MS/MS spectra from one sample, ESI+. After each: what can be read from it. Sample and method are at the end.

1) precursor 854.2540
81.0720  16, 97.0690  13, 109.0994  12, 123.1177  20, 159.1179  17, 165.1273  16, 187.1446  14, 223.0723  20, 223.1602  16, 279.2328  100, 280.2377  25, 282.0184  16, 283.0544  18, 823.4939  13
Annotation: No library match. No formula scored well. Retention time: 6.5 min.

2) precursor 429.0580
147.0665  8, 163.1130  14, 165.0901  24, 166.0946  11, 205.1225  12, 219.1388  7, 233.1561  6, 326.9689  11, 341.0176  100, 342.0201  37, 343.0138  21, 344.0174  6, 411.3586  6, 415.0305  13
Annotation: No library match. Ranked ion formulas (unconfirmed): C11H19N4O10P2+ (score 0.16, explains 74%). Retention time: 6.5 min.

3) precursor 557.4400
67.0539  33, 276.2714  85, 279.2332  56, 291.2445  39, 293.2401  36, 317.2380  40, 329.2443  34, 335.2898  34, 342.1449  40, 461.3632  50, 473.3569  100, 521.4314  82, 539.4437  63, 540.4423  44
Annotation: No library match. No formula scored well. Retention time: 6.4 min.

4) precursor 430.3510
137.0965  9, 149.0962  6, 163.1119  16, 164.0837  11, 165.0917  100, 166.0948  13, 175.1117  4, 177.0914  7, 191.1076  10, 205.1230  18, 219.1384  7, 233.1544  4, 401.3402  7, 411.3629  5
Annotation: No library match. No formula scored well. Retention time: 6.4 min.

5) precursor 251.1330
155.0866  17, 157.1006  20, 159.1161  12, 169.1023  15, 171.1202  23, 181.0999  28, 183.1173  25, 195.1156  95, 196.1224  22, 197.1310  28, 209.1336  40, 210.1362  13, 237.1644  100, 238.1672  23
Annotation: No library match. No formula scored well. Retention time: 6.6 min.

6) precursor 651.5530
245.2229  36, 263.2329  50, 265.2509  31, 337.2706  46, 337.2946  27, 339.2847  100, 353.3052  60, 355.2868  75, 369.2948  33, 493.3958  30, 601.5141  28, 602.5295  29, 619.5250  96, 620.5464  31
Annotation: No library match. No formula scored well. Losses from the precursor: CH4O to 619.5250. Retention time: 6.8 min.

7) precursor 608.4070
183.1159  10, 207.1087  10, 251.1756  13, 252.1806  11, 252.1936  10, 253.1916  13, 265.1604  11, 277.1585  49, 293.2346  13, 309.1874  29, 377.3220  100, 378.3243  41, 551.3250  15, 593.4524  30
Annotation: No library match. No formula scored well. Retention time: 6.3 min.

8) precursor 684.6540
264.2663  11, 264.2775  5, 270.2774  7, 282.2808  32 = C18H36NO+, 283.2859  11, 300.2876  26, 384.3821  8, 415.0382  4, 648.6256  22, 649.6445  5, 666.6414  100 = C42H84NO4+ (loss of H2O), 667.6428  53, 668.6409  9, 684.6548  11 = C42H86NO5+ precursor
Annotation: Likely formula C42H85NO5 ([M+H]+, ion C42H86NO5+). A better scan would help confirm this. Confidence 0.75. Retention time: 6.4 min.

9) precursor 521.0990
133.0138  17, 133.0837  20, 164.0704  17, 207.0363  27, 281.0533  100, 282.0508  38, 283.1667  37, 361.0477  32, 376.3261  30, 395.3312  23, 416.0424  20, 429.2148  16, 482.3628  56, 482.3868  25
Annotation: Likely siloxane background ion. A better scan would help confirm this. Confidence 0.93. Retention time: 6.8 min.

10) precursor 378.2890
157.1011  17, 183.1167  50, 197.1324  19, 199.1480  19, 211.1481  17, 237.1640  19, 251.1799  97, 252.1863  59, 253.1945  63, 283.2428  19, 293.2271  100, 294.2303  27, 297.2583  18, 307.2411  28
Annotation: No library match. No formula scored well. Retention time: 6.7 min.

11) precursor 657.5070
89.0567  1, 133.0872  2, 321.2407  4 = C18H34NaO3+, 375.2437  1, 375.2604  1, 459.2794  1, 657.5070  100 = C39H70NaO6+ precursor
Annotation: Best ion formula, uncertain: C39H70NaO6+. A better scan would help confirm this. Confidence 0.73. Retention time: 6.5 min.

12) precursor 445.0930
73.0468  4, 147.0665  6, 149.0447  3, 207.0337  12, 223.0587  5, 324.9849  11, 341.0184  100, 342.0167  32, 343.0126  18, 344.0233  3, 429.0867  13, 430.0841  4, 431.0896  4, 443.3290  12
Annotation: Likely siloxane background ion. Confidence 0.95. Retention time: 6.6 min.

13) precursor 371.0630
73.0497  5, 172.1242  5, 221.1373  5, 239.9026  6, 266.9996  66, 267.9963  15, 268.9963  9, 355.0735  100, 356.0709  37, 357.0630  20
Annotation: Likely siloxane background ion. Confidence 0.95. Retention time: 6.5 min.

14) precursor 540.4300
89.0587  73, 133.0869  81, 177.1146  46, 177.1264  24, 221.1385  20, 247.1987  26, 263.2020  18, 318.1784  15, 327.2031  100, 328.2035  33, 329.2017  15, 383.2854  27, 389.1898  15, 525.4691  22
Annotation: Best ion formula, uncertain: C31H58NO6+. A better scan would help confirm this. Retention time: 6.8 min.

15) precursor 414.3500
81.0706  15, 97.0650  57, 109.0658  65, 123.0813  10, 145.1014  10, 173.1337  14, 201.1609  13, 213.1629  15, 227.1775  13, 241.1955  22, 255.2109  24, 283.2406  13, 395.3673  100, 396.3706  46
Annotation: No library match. No formula scored well. Retention time: 6.7 min.

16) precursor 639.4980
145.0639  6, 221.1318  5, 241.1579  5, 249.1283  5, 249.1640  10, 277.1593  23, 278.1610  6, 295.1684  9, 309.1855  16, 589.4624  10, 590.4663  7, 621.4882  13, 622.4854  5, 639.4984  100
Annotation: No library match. No formula scored well. Losses from the precursor: H2O to 621.4882. Retention time: 6.6 min.

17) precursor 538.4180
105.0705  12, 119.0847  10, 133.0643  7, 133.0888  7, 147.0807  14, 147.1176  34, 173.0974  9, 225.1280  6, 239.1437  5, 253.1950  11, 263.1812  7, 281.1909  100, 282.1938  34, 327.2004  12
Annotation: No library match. No formula scored well. Retention time: 6.4 min.

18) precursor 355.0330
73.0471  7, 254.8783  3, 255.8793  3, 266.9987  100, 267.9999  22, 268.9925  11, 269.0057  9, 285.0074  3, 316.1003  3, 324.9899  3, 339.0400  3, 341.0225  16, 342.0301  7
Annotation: Likely siloxane background ion. Confidence 0.95. Retention time: 6.4 min.

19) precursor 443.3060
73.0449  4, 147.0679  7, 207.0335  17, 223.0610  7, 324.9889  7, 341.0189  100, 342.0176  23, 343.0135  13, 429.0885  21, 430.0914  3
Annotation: Likely siloxane background ion. Confidence 0.95. Retention time: 6.5 min.

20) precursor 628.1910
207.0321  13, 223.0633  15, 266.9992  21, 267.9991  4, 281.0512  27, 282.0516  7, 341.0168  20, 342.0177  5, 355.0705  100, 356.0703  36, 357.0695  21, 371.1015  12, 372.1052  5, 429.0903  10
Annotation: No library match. No formula scored well. Retention time: 6.6 min.

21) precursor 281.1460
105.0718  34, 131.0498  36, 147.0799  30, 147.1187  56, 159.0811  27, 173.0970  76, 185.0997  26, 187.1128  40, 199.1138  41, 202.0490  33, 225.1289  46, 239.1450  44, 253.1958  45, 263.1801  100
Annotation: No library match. No formula scored well. Retention time: 6.5 min.

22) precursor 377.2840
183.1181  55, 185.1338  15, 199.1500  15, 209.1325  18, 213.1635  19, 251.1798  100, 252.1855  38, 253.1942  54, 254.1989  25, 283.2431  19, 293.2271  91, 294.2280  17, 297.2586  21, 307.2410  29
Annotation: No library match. Ranked ion formulas (unconfirmed): C27H37O+ (score 0.55, explains 58%); C19H41N2O3S+ (score 0.10, explains 47%). Under C27H37O+: fragment formulas: 297.2586 C22H33+, 293.2271 C22H29+, 283.2431 C21H31+, 251.1798 C19H23+, 213.1635 C16H21+, 209.1325 C16H17+, 185.1338 C14H17+, 183.1181 C14H15+. Retention time: 6.7 min.

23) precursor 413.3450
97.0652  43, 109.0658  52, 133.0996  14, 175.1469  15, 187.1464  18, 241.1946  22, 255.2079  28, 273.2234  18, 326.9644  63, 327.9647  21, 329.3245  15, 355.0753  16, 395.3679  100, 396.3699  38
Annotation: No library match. No formula scored well. Retention time: 6.8 min.

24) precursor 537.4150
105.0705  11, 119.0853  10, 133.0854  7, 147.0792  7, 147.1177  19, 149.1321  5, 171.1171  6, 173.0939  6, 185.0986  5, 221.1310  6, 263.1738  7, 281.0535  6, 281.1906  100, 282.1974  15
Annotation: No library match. No formula scored well. Retention time: 6.4 min.

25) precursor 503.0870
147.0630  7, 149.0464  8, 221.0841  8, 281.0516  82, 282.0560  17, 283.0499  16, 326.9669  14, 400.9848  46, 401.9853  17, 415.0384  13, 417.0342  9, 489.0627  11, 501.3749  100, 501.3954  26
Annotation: Likely siloxane background ion. A better scan would help confirm this. Confidence 0.93. Retention time: 6.6 min.

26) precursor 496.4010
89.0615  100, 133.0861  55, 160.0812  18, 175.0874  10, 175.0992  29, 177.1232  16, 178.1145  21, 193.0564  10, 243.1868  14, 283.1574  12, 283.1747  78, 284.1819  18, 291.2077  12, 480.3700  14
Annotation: Best ion formula, uncertain: C29H54NO5+. Some main peaks are unassigned, so the spectrum may be mixed. Retention time: 6.5 min.

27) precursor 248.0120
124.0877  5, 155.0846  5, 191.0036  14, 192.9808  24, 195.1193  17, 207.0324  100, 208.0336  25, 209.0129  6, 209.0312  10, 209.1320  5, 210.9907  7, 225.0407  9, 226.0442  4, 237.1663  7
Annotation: Likely siloxane background ion. Confidence 0.95. Retention time: 6.4 min.

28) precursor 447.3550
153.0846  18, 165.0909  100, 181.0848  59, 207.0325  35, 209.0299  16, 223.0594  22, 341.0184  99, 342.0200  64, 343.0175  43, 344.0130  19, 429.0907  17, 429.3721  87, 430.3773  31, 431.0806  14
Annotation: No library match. No formula scored well. Retention time: 6.3 min.

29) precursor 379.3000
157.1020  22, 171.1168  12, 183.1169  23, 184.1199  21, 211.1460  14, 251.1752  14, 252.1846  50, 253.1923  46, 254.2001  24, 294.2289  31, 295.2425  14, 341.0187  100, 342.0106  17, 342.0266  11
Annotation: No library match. No formula scored well. Retention time: 6.6 min.

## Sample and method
Mass spectrometer: Xevo TQ MS
Run type: blank
Study: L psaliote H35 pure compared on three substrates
